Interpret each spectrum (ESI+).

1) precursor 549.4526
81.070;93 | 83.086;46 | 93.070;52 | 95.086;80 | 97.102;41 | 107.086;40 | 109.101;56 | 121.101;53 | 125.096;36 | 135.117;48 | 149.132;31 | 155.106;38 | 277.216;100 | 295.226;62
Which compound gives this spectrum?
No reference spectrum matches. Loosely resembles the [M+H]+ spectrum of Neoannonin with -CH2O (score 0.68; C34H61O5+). Formula candidates: C34H61O5+ (score 0.75, explains 100%). If C34H61O5+: main product ions: 295.226 C18H31O3+, 277.216 C18H29O2+, 155.106 C9H15O2+, 149.132 C11H17+, 109.101 C8H13+, 107.086 C8H11+, 97.102 C7H13+, 95.086 C7H11+, 93.070 C7H9+, 83.086 C6H11+, 81.070 C6H9+. It comes off at 5.8 min.

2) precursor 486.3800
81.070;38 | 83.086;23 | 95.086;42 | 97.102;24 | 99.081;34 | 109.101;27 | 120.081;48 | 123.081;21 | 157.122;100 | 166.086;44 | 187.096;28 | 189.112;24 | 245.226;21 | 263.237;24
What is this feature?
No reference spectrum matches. Formula candidates: C27H52NO6+ (score 0.71, explains 100%). If C27H52NO6+: main product ions: 263.237 C18H31O+, 245.226 C18H29+, 189.112 C9H17O4+, 187.096 C9H15O4+, 166.086 C9H12NO2+, 157.122 C9H17O2+, 123.081 C8H11O+, 120.081 C8H10N+, 109.101 C8H13+, 99.081 C6H11O+, 97.102 C7H13+, 95.086 C7H11+, 83.086 C6H11+, 81.070 C6H9+. It comes off at 5.6 min.

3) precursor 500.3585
81.070;89 C6H9+ | 83.086;94 C6H11+ | 93.070;40 C7H9+ | 95.086;98 C7H11+ | 97.102;100 C7H13+ | 107.086;46 C8H11+ | 109.102;86 C8H13+ | 111.117;48 C8H15+ | 121.101;47 | 133.101;48 | 135.117;45 | 147.117;39 C11H15+ | 245.226;71 C18H29+ | 263.237;72 C18H31O+
Best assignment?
C27H50NO7+; most likely C27H46O7 as [M+NH4]+. No structure assigned. It comes off at 5.5 min.

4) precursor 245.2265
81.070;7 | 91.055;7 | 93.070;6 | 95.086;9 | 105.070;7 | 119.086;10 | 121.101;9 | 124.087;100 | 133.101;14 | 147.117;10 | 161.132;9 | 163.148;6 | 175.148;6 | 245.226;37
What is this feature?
The ion is C18H29+. Some main peaks are unassigned, so the spectrum may be mixed. It comes off at 5.5 min.

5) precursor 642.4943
81.070;75 C6H9+ | 83.086;41 C6H11+ | 93.071;35 | 95.086;84 C7H11+ | 97.102;37 C7H13+ | 107.087;32 | 109.101;60 C8H13+ | 119.086;33 C9H11+ | 125.098;34 | 171.014;55 C3H7O8+ | 277.216;49 C18H29O2+ | 293.211;34 C18H29O3+ | 295.226;100 C18H31O3+ | 313.237;42 C18H33O4+
Annotation?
Ion formula probably C36H68NO8+. It comes off at 5.9 min.

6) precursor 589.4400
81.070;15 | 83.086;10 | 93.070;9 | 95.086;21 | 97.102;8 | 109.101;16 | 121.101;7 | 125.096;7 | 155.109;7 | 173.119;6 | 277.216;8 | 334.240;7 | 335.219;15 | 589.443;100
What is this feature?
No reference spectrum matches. No confident formula. Fragments with one fitting formula: 109.101 C8H13+, 97.102 C7H13+, 95.086 C7H11+, 93.070 C7H9+, 83.086 C6H11+, 81.070 C6H9+. It comes off at 6.0 min.

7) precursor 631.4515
81.070;33 C6H9+ | 95.087;32 | 109.103;26 | 121.102;21 | 195.099;26 C9H16NaO3+ | 207.099;56 C10H16NaO3+ | 221.115;55 C11H18NaO3+ | 249.110;66 C12H18NaO4+ | 263.126;25 C13H20NaO4+ | 264.268;57 | 265.272;22 | 319.225;35 C18H32NaO3+ | 335.219;36 C18H32NaO4+ | 631.453;100 C36H64NaO7+ (precursor)
Annotation?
C36H64NaO7+; most likely C36H64O7 as [M+Na]+. No structure assigned. This ion alone may not settle the call. It comes off at 5.9 min.

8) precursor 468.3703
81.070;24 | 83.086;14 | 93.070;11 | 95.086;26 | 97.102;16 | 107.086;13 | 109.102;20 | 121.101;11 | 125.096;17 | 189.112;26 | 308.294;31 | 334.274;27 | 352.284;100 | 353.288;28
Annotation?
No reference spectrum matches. Formula candidates: C27H50NO5+ (score 0.80, explains 91%). Top candidate: [M+H]+ of C27H49NO5. If C27H50NO5+: fragments: 352.284 C21H38NO3+, 334.274 C21H36NO2+, 308.294 C20H38NO+, 189.112 C9H17O4+, 109.102 C8H13+, 107.086 C8H11+, 97.102 C7H13+, 95.086 C7H11+, 93.070 C7H9+, 83.086 C6H11+, 81.070 C6H9+. It comes off at 5.6 min.

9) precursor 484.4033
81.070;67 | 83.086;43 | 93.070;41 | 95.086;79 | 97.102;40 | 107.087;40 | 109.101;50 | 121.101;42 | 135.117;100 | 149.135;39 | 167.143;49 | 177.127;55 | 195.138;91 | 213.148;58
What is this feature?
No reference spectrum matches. No confident formula. Fragments with one fitting formula: 109.101 C8H13+, 97.102 C7H13+, 95.086 C7H11+, 93.070 C7H9+, 83.086 C6H11+, 81.070 C6H9+. It comes off at 5.9 min.

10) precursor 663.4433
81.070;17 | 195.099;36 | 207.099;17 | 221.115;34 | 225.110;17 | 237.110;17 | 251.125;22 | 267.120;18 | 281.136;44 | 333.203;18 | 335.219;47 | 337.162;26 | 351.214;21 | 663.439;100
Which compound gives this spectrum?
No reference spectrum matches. Formula candidates: C36H64NaO9+ (score 0.09, explains 96%). Fragments with one fitting formula: 81.070 C6H9+. It comes off at 5.5 min.

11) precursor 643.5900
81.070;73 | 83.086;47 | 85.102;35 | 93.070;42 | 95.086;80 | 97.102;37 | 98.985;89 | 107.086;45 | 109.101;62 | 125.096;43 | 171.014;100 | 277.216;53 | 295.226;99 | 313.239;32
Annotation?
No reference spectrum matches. No confident formula. Fragments with one fitting formula: 109.101 C8H13+, 107.086 C8H11+, 97.102 C7H13+, 95.086 C7H11+, 93.070 C7H9+, 85.102 C6H13+, 83.086 C6H11+, 81.070 C6H9+. It comes off at 5.9 min.

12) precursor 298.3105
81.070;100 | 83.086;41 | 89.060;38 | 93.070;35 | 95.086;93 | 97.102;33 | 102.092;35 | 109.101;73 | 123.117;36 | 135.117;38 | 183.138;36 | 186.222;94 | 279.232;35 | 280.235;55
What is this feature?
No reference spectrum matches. No confident formula. Fragments with one fitting formula: 102.092 C5H12NO+, 97.102 C7H13+, 95.086 C7H11+, 93.070 C7H9+, 89.060 C4H9O2+, 83.086 C6H11+, 81.070 C6H9+. It comes off at 6.0 min.

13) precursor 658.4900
81.070;89 C6H9+ | 83.086;51 C6H11+ | 93.070;46 C7H9+ | 95.086;100 C7H11+ | 97.102;58 C7H13+ | 107.086;42 C8H11+ | 109.101;78 C8H13+ | 119.086;36 C9H11+ | 121.103;45 | 125.096;51 | 133.103;39 | 155.107;38 C9H15O2+ | 279.231;42 C18H31O2+ | 291.195;41 C18H27O3+
Annotation?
Ion formula probably C36H68NO9+. This ion alone may not settle the call. It comes off at 5.7 min.

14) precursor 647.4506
175.109;12 C10H16NaO+ | 195.099;46 C9H16NaO3+ | 247.130;100 C13H20NaO3+ | 248.134;17 | 251.125;39 C12H20NaO4+ | 317.208;9 C18H30NaO3+ | 318.213;8 | 319.224;20 C18H32NaO3+ | 335.219;32 C18H32NaO4+ | 351.214;26 C18H32NaO5+ | 353.230;12 C18H34NaO5+ | 475.340;13 C27H48NaO5+ | 547.360;9 C30H52NaO7+ | 647.450;77 C36H64NaO8+ (precursor)
Identity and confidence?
C36H64NaO8+; most likely C36H64O8 as [M+Na]+. No structure assigned. A better scan would help confirm this. It comes off at 5.5 min.

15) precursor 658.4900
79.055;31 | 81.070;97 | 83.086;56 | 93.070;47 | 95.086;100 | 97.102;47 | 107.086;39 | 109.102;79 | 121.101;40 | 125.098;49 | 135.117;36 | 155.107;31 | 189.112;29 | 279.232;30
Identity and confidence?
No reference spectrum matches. Formula candidates: C36H68NO9+ (score 0.49, explains 87%). Fragments with one fitting formula: 155.107 C9H15O2+, 109.102 C8H13+, 107.086 C8H11+, 97.102 C7H13+, 95.086 C7H11+, 93.070 C7H9+, 83.086 C6H11+, 81.070 C6H9+, 79.055 C6H7+. It comes off at 5.8 min.

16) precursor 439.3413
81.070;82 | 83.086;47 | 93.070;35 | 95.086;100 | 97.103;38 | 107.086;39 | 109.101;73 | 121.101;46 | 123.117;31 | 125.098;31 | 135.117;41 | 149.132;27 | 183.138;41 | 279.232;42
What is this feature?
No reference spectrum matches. Formula candidates: C26H47O5+ (score 0.87, explains 90%). Top candidate: [M+H]+ of C26H46O5. If C26H47O5+: peaks explained: 279.232 C18H31O2+, 183.138 C11H19O2+, 149.132 C11H17+, 123.117 C9H15+, 109.101 C8H13+, 107.086 C8H11+, 95.086 C7H11+, 93.070 C7H9+, 83.086 C6H11+, 81.070 C6H9+. It comes off at 5.8 min.

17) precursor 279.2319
81.070;72 C6H9+ | 83.086;16 C6H11+ | 93.070;18 C7H9+ | 95.086;78 C7H11+ | 97.102;11 C7H13+ | 107.086;16 C8H11+ | 109.101;38 C8H13+ | 121.101;20 | 123.117;22 C9H15+ | 135.117;16 | 137.132;13 C10H17+ | 149.023;100 | 149.132;11 C11H17+ | 279.232;45 C18H31O2+ (precursor)
Annotation?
The ion is C18H31O2+. Likely class: Fatty Acyls. It comes off at 6.0 min.

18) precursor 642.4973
79.055;20 C6H7+ | 81.070;99 C6H9+ | 83.086;18 C6H11+ | 93.070;33 C7H9+ | 95.086;92 C7H11+ | 107.086;24 C8H11+ | 109.101;50 C8H13+ | 121.101;23 | 123.117;31 C9H15+ | 135.117;22 | 137.132;24 C10H17+ | 277.216;35 C18H29O2+ | 279.232;100 C18H31O2+ | 280.235;22
What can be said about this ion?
C36H68NO8+; most likely C36H64O8 as [M+NH4]+. No structure assigned. It comes off at 5.5 min.

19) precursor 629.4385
81.070;19 C6H9+ | 83.086;9 C6H11+ | 93.070;10 C7H9+ | 95.086;20 C7H11+ | 97.102;9 C7H13+ | 109.102;14 C8H13+ | 121.101;10 | 125.096;10 | 277.216;15 C18H29O2+ | 317.208;36 C18H30NaO3+ | 319.224;11 C18H32NaO3+ | 333.203;9 C18H30NaO4+ | 335.219;28 C18H32NaO4+ | 629.439;100 C36H62NaO7+ (precursor)
Annotation?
Ion formula probably C36H62NaO7+. It comes off at 5.6 min.

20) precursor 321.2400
79.055;2 C6H7+ | 81.070;5 C6H9+ | 83.086;2 C6H11+ | 93.070;4 C7H9+ | 95.086;5 C7H11+ | 99.081;2 C6H11O+ | 107.086;4 C8H11+ | 109.102;2 C8H13+ | 121.101;3 | 135.117;3 | 149.133;2 C11H17+ | 207.174;6 C14H23O+ | 305.247;11 | 321.240;100 C18H34NaO3+ (precursor)
Which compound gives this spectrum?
Ion formula probably C18H34NaO3+. It comes off at 5.5 min.

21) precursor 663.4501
195.099;4 | 327.078;25 C18H16O4P+ | 328.081;5 | 383.140;44 C22H24O4P+ | 384.144;11 | 439.203;65 C26H32O4P+ | 440.207;20 | 495.266;100 C30H40O4P+ | 496.269;37 | 551.328;48 C34H48O4P+ | 552.332;21 | 607.391;33 C38H56O4P+ (C4H8 lost) | 608.394;15 | 663.451;17 C42H64O4P+ (precursor)
Which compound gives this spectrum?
Likely Tris(2,4-di-tert-butylphenyl)phosphate, CC(C)(C)c1ccc(OP(=O)(Oc2ccc(C(C)(C)C)cc2C(C)(C)C)Oc2ccc(C(C)(C)C)cc2C(C)(C)C)c(C(C)(C)C)c1 (C42H63O4P, [M+H]+). Likely class: Organic phosphoric acids and derivatives. It comes off at 5.7 min.
Structure candidates for C42H63O4P [M+H]+, most likely first: Tris(2,4-di-tert-butylphenyl)phosphate, CC(C)(C)c1ccc(OP(=O)(Oc2ccc(C(C)(C)C)cc2C(C)(C)C)Oc2ccc(C(C)(C)C)cc2C(C)(C)C)c(C(C)(C)C)c1: 0.72 | none of these: 0.28

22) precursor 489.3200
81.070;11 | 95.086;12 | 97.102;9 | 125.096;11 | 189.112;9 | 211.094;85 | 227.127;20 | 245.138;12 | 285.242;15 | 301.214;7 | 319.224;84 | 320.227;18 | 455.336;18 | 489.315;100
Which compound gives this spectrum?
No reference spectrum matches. No confident formula. Fragments with one fitting formula: 97.102 C7H13+, 95.086 C7H11+, 81.070 C6H9+. It comes off at 5.6 min.

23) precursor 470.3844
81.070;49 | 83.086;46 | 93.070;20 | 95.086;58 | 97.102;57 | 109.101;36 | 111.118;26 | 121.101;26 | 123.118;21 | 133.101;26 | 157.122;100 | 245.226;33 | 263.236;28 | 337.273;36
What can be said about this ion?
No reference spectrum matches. Formula candidates: C27H52NO5+ (score 0.84, explains 88%). If C27H52NO5+: assigned ions: 337.273 C21H37O3+, 263.236 C18H31O+, 245.226 C18H29+, 157.122 C9H17O2+, 109.101 C8H13+, 97.102 C7H13+, 95.086 C7H11+, 93.070 C7H9+, 83.086 C6H11+, 81.070 C6H9+. It comes off at 5.9 min.

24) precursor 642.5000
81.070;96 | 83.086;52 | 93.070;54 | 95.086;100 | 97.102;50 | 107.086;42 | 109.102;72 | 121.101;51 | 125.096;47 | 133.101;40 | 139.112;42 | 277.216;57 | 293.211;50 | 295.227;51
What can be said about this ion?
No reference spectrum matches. No confident formula. Fragments with one fitting formula: 139.112 C9H15O+, 109.102 C8H13+, 107.086 C8H11+, 97.102 C7H13+, 95.086 C7H11+, 93.070 C7H9+, 83.086 C6H11+, 81.070 C6H9+. It comes off at 5.8 min.

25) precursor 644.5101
79.055;38 C6H7+ | 81.070;100 C6H9+ | 83.086;67 C6H11+ | 93.070;50 C7H9+ | 95.086;88 C7H11+ | 97.102;67 C7H13+ | 107.086;38 C8H11+ | 109.101;87 C8H13+ | 121.101;47 | 133.101;57 | 135.117;41 | 139.112;54 C9H15O+ | 155.107;36 C9H15O2+ | 173.117;38 C9H17O3+
What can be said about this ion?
Ion formula probably C36H70NO8+. It comes off at 5.6 min.

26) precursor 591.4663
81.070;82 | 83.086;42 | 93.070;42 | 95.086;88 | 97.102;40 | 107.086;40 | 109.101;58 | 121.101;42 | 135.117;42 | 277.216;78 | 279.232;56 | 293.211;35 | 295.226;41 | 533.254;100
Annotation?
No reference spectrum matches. No confident formula. Fragments with one fitting formula: 109.101 C8H13+, 107.086 C8H11+, 97.102 C7H13+, 95.086 C7H11+, 93.070 C7H9+, 83.086 C6H11+, 81.070 C6H9+. It comes off at 5.8 min.

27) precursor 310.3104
81.070;4 C6H9+ | 83.086;3 C6H11+ | 89.060;6 | 95.086;4 C7H11+ | 97.102;4 C7H13+ | 109.101;3 C8H13+ | 114.092;8 C6H12NO+ | 128.107;6 C7H14NO+ | 133.086;6 | 142.122;5 C8H16NO+ | 156.138;3 C9H18NO+ | 239.149;10 | 293.211;5 | 310.310;100 C20H40NO+ (precursor)
Annotation?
The ion is C20H40NO+. It comes off at 5.9 min.

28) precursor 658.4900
79.055;32 C6H7+ | 81.070;100 C6H9+ | 83.086;36 C6H11+ | 89.060;33 | 93.070;45 C7H9+ | 95.086;91 C7H11+ | 97.102;33 C7H13+ | 107.086;44 C8H11+ | 109.101;66 C8H13+ | 121.101;38 | 125.096;31 | 277.216;48 C18H29O2+ | 279.232;54 C18H31O2+ | 295.226;49 C18H31O3+
Annotation?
C36H68NO9+; most likely C36H64O9 as [M+NH4]+. No structure assigned. This ion alone may not settle the call. It comes off at 5.6 min.

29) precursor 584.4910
81.070;61 C6H9+ | 83.086;33 C6H11+ | 93.070;30 C7H9+ | 95.086;54 C7H11+ | 109.103;60 | 121.101;39 | 135.117;34 | 149.132;33 C11H17+ | 155.107;58 C9H15O2+ | 173.117;92 C9H17O3+ | 195.138;51 C12H19O2+ | 251.200;29 | 277.216;100 C18H29O2+ | 295.227;65 C18H31O3+
Which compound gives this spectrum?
Ion formula probably C34H66NO6+. It comes off at 6.0 min.

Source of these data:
Source given for the study: Homo sapiens
Acquired on: Q Exactive
Preparation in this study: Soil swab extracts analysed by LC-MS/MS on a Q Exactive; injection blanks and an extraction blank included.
Treatment: corpse decomposition
Setting: pine forest
Time: 18 days since placement
Material: soil beneath corpse left hip
Health: post rupture
Data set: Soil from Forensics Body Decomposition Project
